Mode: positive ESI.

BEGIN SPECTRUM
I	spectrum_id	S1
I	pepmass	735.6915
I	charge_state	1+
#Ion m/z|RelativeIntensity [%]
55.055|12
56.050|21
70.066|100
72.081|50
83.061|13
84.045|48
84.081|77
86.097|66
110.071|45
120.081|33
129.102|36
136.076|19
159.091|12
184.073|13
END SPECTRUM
Small ions: 159.091 C10H11N2+, 120.081 C8H10N+, 110.071 C5H8N3+, 86.097 C5H12N+, 84.081 C5H10N+, 84.045 C4H6NO+, 83.061 C4H7N2+, 72.081 C4H10N+, 70.066 C4H8N+, 56.050 C3H6N+, 55.055 C4H7+. Possible markers: 120.081 (phenylalanine immonium), 110.071 (histidine immonium), 84.081 (lysine or pipecolate immonium). It comes off at 6.0 min.

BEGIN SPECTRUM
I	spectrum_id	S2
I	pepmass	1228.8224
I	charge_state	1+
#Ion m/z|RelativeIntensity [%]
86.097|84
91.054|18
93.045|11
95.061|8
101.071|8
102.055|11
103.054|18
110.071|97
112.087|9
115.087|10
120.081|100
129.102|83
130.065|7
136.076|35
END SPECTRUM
Small ions: 130.065 C9H8N+, 120.081 C8H10N+, 115.087 C5H11N2O+, 112.087 C5H10N3+, 110.071 C5H8N3+, 103.054 C8H7+, 102.055 C4H8NO2+, 101.071 C4H9N2O+, 95.061 C5H7N2+, 93.045 C5H5N2+, 91.054 C7H7+, 86.097 C5H12N+. Possible markers: 120.081 (phenylalanine immonium), 110.071 (histidine immonium), 91.054 (benzyl or tropylium). It comes off at 6.1 min.

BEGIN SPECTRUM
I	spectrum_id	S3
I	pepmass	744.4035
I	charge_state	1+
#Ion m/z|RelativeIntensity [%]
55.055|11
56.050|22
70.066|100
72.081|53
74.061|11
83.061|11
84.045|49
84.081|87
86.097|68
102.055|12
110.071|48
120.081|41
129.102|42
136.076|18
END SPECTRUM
Small ions: 120.081 C8H10N+, 110.071 C5H8N3+, 102.055 C4H8NO2+, 86.097 C5H12N+, 84.081 C5H10N+, 84.045 C4H6NO+, 83.061 C4H7N2+, 74.061 C3H8NO+, 72.081 C4H10N+, 70.066 C4H8N+, 56.050 C3H6N+, 55.055 C4H7+. Possible markers: 120.081 (phenylalanine immonium), 110.071 (histidine immonium), 86.097 (leucine or isoleucine immonium). It comes off at 6.1 min.

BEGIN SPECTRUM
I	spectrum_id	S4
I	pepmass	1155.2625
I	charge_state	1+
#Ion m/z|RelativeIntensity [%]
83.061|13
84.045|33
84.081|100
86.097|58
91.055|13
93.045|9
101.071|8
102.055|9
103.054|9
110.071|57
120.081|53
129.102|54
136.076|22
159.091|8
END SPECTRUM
Small ions: 159.091 C10H11N2+, 120.081 C8H10N+, 110.071 C5H8N3+, 103.054 C8H7+, 102.055 C4H8NO2+, 101.071 C4H9N2O+, 93.045 C5H5N2+, 91.055 C7H7+, 86.097 C5H12N+, 84.081 C5H10N+, 84.045 C4H6NO+, 83.061 C4H7N2+. Possible markers: 120.081 (phenylalanine immonium), 110.071 (histidine immonium), 86.097 (leucine or isoleucine immonium). It comes off at 6.0 min.

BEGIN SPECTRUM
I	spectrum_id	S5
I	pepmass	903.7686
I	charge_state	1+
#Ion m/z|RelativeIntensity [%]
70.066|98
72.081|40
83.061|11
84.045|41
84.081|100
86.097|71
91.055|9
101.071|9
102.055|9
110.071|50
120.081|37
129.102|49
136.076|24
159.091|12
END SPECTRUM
Small ions: 159.091 C10H11N2+, 120.081 C8H10N+, 110.071 C5H8N3+, 102.055 C4H8NO2+, 101.071 C4H9N2O+, 91.055 C7H7+, 86.097 C5H12N+, 84.081 C5H10N+, 84.045 C4H6NO+, 83.061 C4H7N2+, 72.081 C4H10N+, 70.066 C4H8N+. Possible markers: 120.081 (phenylalanine immonium), 110.071 (histidine immonium), 86.097 (leucine or isoleucine immonium). It comes off at 6.0 min.

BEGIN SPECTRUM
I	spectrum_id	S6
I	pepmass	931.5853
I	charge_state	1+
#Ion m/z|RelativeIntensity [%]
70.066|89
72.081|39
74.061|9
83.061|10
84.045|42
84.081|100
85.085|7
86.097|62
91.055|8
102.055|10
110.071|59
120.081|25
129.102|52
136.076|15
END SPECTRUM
Small ions: 120.081 C8H10N+, 110.071 C5H8N3+, 102.055 C4H8NO2+, 91.055 C7H7+, 86.097 C5H12N+, 84.081 C5H10N+, 84.045 C4H6NO+, 83.061 C4H7N2+, 74.061 C3H8NO+, 72.081 C4H10N+, 70.066 C4H8N+. Possible markers: 120.081 (phenylalanine immonium), 110.071 (histidine immonium), 86.097 (leucine or isoleucine immonium). It comes off at 6.1 min.

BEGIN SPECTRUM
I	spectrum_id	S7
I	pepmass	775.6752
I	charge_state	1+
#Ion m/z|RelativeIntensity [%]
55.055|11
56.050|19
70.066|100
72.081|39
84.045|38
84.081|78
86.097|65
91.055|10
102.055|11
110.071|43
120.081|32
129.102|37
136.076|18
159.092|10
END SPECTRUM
Small ions: 159.092 C10H11N2+, 120.081 C8H10N+, 110.071 C5H8N3+, 102.055 C4H8NO2+, 91.055 C7H7+, 86.097 C5H12N+, 84.081 C5H10N+, 84.045 C4H6NO+, 72.081 C4H10N+, 70.066 C4H8N+, 56.050 C3H6N+, 55.055 C4H7+. Possible markers: 120.081 (phenylalanine immonium), 110.071 (histidine immonium), 84.081 (lysine or pipecolate immonium). It comes off at 5.9 min.

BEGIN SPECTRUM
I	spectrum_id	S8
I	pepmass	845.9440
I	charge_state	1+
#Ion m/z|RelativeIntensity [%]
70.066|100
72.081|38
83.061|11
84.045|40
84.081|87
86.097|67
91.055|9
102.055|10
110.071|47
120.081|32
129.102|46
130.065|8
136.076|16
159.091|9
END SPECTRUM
Small ions: 159.091 C10H11N2+, 130.065 C9H8N+, 120.081 C8H10N+, 110.071 C5H8N3+, 102.055 C4H8NO2+, 91.055 C7H7+, 86.097 C5H12N+, 84.081 C5H10N+, 84.045 C4H6NO+, 83.061 C4H7N2+, 72.081 C4H10N+, 70.066 C4H8N+. Possible markers: 120.081 (phenylalanine immonium), 110.071 (histidine immonium), 84.081 (lysine or pipecolate immonium). It comes off at 5.9 min.

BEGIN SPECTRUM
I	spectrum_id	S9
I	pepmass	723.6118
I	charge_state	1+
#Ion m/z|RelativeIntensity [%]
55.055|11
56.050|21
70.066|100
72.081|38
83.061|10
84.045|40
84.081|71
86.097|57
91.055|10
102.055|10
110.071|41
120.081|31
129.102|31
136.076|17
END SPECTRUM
Small ions: 120.081 C8H10N+, 110.071 C5H8N3+, 102.055 C4H8NO2+, 91.055 C7H7+, 86.097 C5H12N+, 84.081 C5H10N+, 84.045 C4H6NO+, 83.061 C4H7N2+, 72.081 C4H10N+, 70.066 C4H8N+, 56.050 C3H6N+, 55.055 C4H7+. Possible markers: 120.081 (phenylalanine immonium), 110.071 (histidine immonium), 86.097 (leucine or isoleucine immonium). It comes off at 6.0 min.

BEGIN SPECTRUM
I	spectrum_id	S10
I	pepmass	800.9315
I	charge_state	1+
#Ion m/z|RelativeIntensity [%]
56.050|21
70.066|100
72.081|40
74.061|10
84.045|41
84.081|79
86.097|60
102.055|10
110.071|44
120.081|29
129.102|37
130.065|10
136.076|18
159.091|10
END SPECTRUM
Small ions: 159.091 C10H11N2+, 130.065 C9H8N+, 120.081 C8H10N+, 110.071 C5H8N3+, 102.055 C4H8NO2+, 86.097 C5H12N+, 84.081 C5H10N+, 84.045 C4H6NO+, 74.061 C3H8NO+, 72.081 C4H10N+, 70.066 C4H8N+, 56.050 C3H6N+. Possible markers: 120.081 (phenylalanine immonium), 110.071 (histidine immonium), 84.081 (lysine or pipecolate immonium). It comes off at 5.9 min.

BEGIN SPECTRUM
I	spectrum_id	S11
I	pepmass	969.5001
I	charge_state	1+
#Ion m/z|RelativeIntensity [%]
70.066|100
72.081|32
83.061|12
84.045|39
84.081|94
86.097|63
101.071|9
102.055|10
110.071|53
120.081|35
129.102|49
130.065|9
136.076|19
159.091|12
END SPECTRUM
Small ions: 159.091 C10H11N2+, 130.065 C9H8N+, 120.081 C8H10N+, 110.071 C5H8N3+, 102.055 C4H8NO2+, 101.071 C4H9N2O+, 86.097 C5H12N+, 84.081 C5H10N+, 84.045 C4H6NO+, 83.061 C4H7N2+, 72.081 C4H10N+, 70.066 C4H8N+. Possible markers: 120.081 (phenylalanine immonium), 110.071 (histidine immonium), 84.081 (lysine or pipecolate immonium). It comes off at 5.9 min.

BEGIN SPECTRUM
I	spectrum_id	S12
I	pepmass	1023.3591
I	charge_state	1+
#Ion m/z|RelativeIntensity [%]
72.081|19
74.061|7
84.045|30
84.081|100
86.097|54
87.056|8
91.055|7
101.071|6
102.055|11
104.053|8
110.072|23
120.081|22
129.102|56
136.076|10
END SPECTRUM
Small ions: 120.081 C8H10N+, 110.072 C5H8N3+, 102.055 C4H8NO2+, 101.071 C4H9N2O+, 91.055 C7H7+, 87.056 C3H7N2O+, 86.097 C5H12N+, 84.081 C5H10N+, 84.045 C4H6NO+, 74.061 C3H8NO+, 72.081 C4H10N+. Possible markers: 120.081 (phenylalanine immonium), 110.072 (histidine immonium), 86.097 (leucine or isoleucine immonium). It comes off at 6.1 min.

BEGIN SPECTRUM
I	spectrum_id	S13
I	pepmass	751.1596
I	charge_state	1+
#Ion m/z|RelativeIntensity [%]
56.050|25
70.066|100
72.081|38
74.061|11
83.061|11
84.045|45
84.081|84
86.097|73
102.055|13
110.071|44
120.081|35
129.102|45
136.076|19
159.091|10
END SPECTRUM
Small ions: 159.091 C10H11N2+, 120.081 C8H10N+, 110.071 C5H8N3+, 102.055 C4H8NO2+, 86.097 C5H12N+, 84.081 C5H10N+, 84.045 C4H6NO+, 83.061 C4H7N2+, 74.061 C3H8NO+, 72.081 C4H10N+, 70.066 C4H8N+, 56.050 C3H6N+. Possible markers: 120.081 (phenylalanine immonium), 110.071 (histidine immonium), 84.081 (lysine or pipecolate immonium). It comes off at 5.9 min.

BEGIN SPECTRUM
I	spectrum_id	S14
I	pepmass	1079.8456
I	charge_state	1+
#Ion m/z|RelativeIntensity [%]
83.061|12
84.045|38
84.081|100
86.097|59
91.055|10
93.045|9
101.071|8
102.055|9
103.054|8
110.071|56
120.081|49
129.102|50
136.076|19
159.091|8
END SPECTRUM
Small ions: 159.091 C10H11N2+, 120.081 C8H10N+, 110.071 C5H8N3+, 103.054 C8H7+, 102.055 C4H8NO2+, 101.071 C4H9N2O+, 93.045 C5H5N2+, 91.055 C7H7+, 86.097 C5H12N+, 84.081 C5H10N+, 84.045 C4H6NO+, 83.061 C4H7N2+. Possible markers: 120.081 (phenylalanine immonium), 110.071 (histidine immonium), 86.097 (leucine or isoleucine immonium). It comes off at 6.0 min.

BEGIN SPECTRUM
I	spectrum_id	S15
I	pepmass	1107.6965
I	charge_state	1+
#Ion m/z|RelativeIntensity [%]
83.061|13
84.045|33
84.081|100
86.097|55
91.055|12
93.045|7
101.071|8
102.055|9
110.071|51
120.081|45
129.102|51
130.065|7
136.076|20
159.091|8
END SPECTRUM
Small ions: 159.091 C10H11N2+, 130.065 C9H8N+, 120.081 C8H10N+, 110.071 C5H8N3+, 102.055 C4H8NO2+, 101.071 C4H9N2O+, 93.045 C5H5N2+, 91.055 C7H7+, 86.097 C5H12N+, 84.081 C5H10N+, 84.045 C4H6NO+, 83.061 C4H7N2+. Possible markers: 120.081 (phenylalanine immonium), 110.071 (histidine immonium), 86.097 (leucine or isoleucine immonium). It comes off at 6.0 min.

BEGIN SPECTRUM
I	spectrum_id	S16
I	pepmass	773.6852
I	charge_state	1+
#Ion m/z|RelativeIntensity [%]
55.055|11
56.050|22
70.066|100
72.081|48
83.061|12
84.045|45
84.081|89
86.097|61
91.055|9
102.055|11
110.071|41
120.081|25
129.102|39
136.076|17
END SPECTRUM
Small ions: 120.081 C8H10N+, 110.071 C5H8N3+, 102.055 C4H8NO2+, 91.055 C7H7+, 86.097 C5H12N+, 84.081 C5H10N+, 84.045 C4H6NO+, 83.061 C4H7N2+, 72.081 C4H10N+, 70.066 C4H8N+, 56.050 C3H6N+, 55.055 C4H7+. Possible markers: 120.081 (phenylalanine immonium), 110.071 (histidine immonium), 86.097 (leucine or isoleucine immonium). It comes off at 6.1 min.

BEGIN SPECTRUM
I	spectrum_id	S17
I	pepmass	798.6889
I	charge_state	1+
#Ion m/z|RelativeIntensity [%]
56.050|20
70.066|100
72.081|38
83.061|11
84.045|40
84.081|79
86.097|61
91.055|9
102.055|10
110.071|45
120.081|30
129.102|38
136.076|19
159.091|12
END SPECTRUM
Small ions: 159.091 C10H11N2+, 120.081 C8H10N+, 110.071 C5H8N3+, 102.055 C4H8NO2+, 91.055 C7H7+, 86.097 C5H12N+, 84.081 C5H10N+, 84.045 C4H6NO+, 83.061 C4H7N2+, 72.081 C4H10N+, 70.066 C4H8N+, 56.050 C3H6N+. Possible markers: 120.081 (phenylalanine immonium), 110.071 (histidine immonium), 84.081 (lysine or pipecolate immonium). It comes off at 5.9 min.

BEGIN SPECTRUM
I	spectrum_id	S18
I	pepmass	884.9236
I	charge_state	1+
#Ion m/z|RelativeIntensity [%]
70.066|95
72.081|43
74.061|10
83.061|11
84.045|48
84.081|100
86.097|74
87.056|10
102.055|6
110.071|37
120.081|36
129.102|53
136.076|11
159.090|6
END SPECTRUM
Small ions: 120.081 C8H10N+, 110.071 C5H8N3+, 102.055 C4H8NO2+, 87.056 C3H7N2O+, 86.097 C5H12N+, 84.081 C5H10N+, 84.045 C4H6NO+, 83.061 C4H7N2+, 74.061 C3H8NO+, 72.081 C4H10N+, 70.066 C4H8N+. Possible markers: 120.081 (phenylalanine immonium), 110.071 (histidine immonium), 86.097 (leucine or isoleucine immonium). It comes off at 6.1 min.

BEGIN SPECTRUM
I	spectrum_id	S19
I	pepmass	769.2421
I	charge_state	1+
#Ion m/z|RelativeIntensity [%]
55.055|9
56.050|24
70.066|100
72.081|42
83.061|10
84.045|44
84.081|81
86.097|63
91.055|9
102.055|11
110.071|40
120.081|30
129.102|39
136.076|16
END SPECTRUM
Small ions: 120.081 C8H10N+, 110.071 C5H8N3+, 102.055 C4H8NO2+, 91.055 C7H7+, 86.097 C5H12N+, 84.081 C5H10N+, 84.045 C4H6NO+, 83.061 C4H7N2+, 72.081 C4H10N+, 70.066 C4H8N+, 56.050 C3H6N+, 55.055 C4H7+. Possible markers: 120.081 (phenylalanine immonium), 110.071 (histidine immonium), 86.097 (leucine or isoleucine immonium). It comes off at 6.0 min.

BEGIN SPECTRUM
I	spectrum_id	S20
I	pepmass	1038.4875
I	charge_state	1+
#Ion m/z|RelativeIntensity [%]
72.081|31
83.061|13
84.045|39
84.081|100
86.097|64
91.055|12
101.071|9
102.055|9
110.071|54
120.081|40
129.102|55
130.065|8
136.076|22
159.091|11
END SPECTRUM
Small ions: 159.091 C10H11N2+, 130.065 C9H8N+, 120.081 C8H10N+, 110.071 C5H8N3+, 102.055 C4H8NO2+, 101.071 C4H9N2O+, 91.055 C7H7+, 86.097 C5H12N+, 84.081 C5H10N+, 84.045 C4H6NO+, 83.061 C4H7N2+, 72.081 C4H10N+. Possible markers: 120.081 (phenylalanine immonium), 110.071 (histidine immonium), 86.097 (leucine or isoleucine immonium). It comes off at 6.0 min.

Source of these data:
Organism or sample type: Mus musculus
Mass spectrometer: Q Exactive Plus
Preparation in this study: Tissue homogenised in water, extracted with 50% methanol then 3:1 dichloromethane:methanol, pooled; Kinetex C8 UHPLC, Q Exactive Plus, positive mode data-dependent MS/MS.
Strain: C3H/HeJ
Material: oesophagus
Health: acute Chagas disease
Method: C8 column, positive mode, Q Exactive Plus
Time: 17 days after infection
Treatment: infected, carnitine
Project: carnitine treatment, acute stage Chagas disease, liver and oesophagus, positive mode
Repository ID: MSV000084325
